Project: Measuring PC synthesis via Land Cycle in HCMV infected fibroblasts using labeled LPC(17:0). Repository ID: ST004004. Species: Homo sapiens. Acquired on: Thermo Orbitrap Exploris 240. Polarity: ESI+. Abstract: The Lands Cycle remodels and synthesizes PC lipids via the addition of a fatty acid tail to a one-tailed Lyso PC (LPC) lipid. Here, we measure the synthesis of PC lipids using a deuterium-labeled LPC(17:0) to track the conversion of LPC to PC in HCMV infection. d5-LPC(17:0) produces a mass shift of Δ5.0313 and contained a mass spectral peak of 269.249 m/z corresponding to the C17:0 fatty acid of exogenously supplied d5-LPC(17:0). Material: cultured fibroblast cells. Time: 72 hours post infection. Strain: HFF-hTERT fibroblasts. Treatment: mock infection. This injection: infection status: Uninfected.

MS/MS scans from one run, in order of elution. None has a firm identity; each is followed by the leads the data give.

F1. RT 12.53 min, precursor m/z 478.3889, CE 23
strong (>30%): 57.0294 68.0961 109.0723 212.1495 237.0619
Ion formula probably C29H52NO4+. A better scan would help confirm this. Some main peaks are unassigned, so the spectrum may be mixed. The spectrum may be mixed.

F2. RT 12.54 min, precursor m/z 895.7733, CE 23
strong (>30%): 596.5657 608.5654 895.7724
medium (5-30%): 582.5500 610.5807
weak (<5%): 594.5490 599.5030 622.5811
Ion formula probably C56H104NaO6+. The spectrum may be mixed.

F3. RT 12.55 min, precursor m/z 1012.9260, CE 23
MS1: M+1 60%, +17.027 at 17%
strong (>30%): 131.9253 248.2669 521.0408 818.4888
Ion formula probably C65H122NO6+. Some main peaks are unassigned, so the spectrum may be mixed.

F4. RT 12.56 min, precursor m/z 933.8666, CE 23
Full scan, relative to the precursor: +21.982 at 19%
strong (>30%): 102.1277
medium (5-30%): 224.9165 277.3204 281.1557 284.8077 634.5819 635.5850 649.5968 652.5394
Ion formula probably C59H114NO6+. Likely class: Glycerolipids. What was isolated is the M+1 isotope of that ion.

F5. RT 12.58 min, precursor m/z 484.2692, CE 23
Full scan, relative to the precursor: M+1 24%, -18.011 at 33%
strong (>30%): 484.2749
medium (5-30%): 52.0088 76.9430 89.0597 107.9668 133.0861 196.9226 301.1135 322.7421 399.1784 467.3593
No confident match or formula.

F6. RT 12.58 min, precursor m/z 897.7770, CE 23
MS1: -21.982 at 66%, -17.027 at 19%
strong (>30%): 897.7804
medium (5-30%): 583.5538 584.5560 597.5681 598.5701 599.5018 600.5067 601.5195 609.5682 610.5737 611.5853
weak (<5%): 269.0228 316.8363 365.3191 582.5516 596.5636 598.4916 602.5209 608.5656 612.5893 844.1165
Ion formula probably C57H102NO6+. What was isolated is the M+1 isotope of that ion.

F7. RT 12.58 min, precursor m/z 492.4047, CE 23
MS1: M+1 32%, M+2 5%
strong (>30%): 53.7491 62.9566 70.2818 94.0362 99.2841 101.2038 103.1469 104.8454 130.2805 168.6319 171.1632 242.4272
Ion formula probably C30H54NO4+. A better scan would help confirm this. Some main peaks are unassigned, so the spectrum may be mixed.

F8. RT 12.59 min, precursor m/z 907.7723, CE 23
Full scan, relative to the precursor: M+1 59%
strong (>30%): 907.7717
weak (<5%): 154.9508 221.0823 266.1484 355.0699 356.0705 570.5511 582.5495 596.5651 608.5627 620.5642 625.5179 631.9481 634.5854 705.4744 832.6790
The ion is C57H104NaO6+. A better scan would help confirm this.

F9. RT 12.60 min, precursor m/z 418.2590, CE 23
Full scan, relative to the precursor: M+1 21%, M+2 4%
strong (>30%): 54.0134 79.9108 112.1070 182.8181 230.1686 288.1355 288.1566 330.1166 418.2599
Ion formula probably C24H36NO5+. A better scan would help confirm this.

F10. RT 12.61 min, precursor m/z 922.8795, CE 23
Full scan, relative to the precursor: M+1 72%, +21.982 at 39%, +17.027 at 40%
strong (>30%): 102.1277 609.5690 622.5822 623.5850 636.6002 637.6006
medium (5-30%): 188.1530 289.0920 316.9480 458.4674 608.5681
Ion formula probably C58H116NO6+.

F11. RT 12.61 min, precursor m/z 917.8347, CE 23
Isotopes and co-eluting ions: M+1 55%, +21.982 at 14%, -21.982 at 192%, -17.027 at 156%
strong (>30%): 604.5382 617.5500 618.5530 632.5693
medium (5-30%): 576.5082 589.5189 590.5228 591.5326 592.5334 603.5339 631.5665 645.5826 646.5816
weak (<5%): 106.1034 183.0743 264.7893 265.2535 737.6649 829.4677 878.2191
The ion is C58H110NO6+. What was isolated is the M+1 isotope of that ion.

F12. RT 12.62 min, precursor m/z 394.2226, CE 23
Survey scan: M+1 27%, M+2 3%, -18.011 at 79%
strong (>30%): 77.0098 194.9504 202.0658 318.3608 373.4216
Ion formula probably C21H32NO6+. A better scan would help confirm this.

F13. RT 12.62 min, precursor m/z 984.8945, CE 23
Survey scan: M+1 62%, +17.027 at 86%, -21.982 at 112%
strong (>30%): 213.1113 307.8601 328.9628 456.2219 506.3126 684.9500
Ion formula probably C63H118NO6+. A better scan would help confirm this.

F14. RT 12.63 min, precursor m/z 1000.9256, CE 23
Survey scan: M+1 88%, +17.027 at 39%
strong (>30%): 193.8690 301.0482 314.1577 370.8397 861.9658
Ion formula probably C64H122NO6+. A better scan would help confirm this. Some main peaks are unassigned, so the spectrum may be mixed.

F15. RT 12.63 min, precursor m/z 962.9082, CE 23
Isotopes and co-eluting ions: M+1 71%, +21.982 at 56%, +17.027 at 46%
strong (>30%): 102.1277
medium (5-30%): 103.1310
Ion formula probably C61H120NO6+. Likely class: Glycerolipids. A better scan would help confirm this.

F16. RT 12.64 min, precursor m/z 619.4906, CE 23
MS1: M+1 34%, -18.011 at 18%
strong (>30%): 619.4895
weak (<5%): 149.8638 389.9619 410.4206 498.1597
The ion is C36H68NaO6+. Another ion of the same compound would help confirm this.

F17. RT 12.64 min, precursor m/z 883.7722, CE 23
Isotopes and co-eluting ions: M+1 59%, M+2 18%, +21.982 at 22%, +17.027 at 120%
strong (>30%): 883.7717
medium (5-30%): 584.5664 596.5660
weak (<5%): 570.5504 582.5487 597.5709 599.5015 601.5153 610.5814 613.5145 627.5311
Ion formula probably C55H104NaO6+.

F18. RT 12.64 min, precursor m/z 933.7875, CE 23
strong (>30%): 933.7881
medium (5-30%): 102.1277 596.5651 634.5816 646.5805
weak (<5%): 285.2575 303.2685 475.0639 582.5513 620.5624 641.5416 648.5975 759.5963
The ion is C59H106NaO6+. A better scan would help confirm this. The spectrum may be mixed.

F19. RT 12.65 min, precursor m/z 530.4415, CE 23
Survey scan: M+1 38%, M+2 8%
strong (>30%): 266.1749 [C15H24NO3+] 369.2998 [C22H41O4+]
medium (5-30%): 71.9434 85.9848 203.2537 385.8487 464.3919
Ion formula probably C30H60NO6+.
